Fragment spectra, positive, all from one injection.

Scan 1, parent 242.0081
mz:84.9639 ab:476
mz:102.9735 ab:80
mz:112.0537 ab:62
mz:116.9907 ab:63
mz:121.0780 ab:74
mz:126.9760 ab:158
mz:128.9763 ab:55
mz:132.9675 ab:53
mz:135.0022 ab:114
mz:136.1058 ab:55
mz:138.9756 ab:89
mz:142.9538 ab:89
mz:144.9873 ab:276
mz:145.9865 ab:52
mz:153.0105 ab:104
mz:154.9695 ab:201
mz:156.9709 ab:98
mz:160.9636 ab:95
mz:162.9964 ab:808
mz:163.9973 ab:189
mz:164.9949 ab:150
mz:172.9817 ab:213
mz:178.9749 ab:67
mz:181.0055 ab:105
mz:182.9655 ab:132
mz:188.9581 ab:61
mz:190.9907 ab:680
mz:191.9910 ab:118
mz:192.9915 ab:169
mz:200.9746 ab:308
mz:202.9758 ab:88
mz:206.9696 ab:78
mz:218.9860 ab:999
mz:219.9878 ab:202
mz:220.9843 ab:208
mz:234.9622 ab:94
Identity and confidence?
Likely inorganic or metal-containing ion. Confidence 0.80. Retention time: 19 s.

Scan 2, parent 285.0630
mz:117.0748 ab:42
mz:118.0689 ab:173
mz:130.0695 ab:45
mz:132.0831 ab:130 [C9H10N+]
mz:136.0782 ab:53
mz:142.0665 ab:51 [C10H8N+]
mz:143.0758 ab:56
mz:144.0827 ab:290 [C10H10N+]
mz:145.0879 ab:35
mz:146.0625 ab:999
mz:147.0646 ab:101
mz:157.0795 ab:77
mz:158.0844 ab:53
mz:159.0936 ab:166 [C10H11N2+]
mz:160.0812 ab:33
mz:160.0980 ab:34
mz:165.0565 ab:29
mz:170.0612 ab:106
mz:182.0861 ab:29
mz:187.1109 ab:30
mz:188.0305 ab:37
mz:188.0733 ab:934 [C11H10NO2+ loss of H4NO3P]
mz:189.0763 ab:99
mz:203.0824 ab:30
mz:205.1001 ab:28
mz:224.0320 ab:31
What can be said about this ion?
Tentatively 3-(1H-indol-3-yl)-2-(phosphonoamino)propanoic acid, O=C(O)C(Cc1c[nH]c2ccccc12)NP(=O)(O)O (C11H13N2O5P, [M+H]+). Confidence 0.63. Retention time: 53 s.
Candidates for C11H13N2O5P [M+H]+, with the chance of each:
- 3-(1H-indol-3-yl)-2-(phosphonoamino)propanoic acid, O=C(O)C(Cc1c[nH]c2ccccc12)NP(=O)(O)O (0.63)
- something else (0.37)

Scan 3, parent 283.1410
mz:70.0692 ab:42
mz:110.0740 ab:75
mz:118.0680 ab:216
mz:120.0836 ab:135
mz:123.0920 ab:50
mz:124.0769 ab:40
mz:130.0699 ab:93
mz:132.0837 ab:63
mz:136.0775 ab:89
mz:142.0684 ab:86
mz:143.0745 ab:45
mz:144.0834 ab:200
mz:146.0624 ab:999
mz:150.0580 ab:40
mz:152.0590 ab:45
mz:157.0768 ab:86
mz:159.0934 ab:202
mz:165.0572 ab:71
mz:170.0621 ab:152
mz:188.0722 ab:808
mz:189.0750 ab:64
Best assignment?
Ranked ion formulas (unconfirmed): C12H19N4O4+ (65% of fragment height). By mass alone: 136.0775 C8H10NO+. Retention time: 52 s.

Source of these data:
Source: Mus musculus
Instrument: impact
Preparation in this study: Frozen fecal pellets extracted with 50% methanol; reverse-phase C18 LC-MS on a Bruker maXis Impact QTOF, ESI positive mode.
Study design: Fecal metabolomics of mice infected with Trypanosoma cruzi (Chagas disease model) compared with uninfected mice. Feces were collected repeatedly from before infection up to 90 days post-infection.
Material: feces
Method: LC-MS C18 positive ESI, maXis Impact
Infection phase: post
Extract: 50% methanol
Latitude and longitude as deposited: 32.84 N, 117.26 W
Treatment: Trypanosoma cruzi infection (CL+Luc)
Time: day 49 post-infection
Health: Chagas disease (infected)
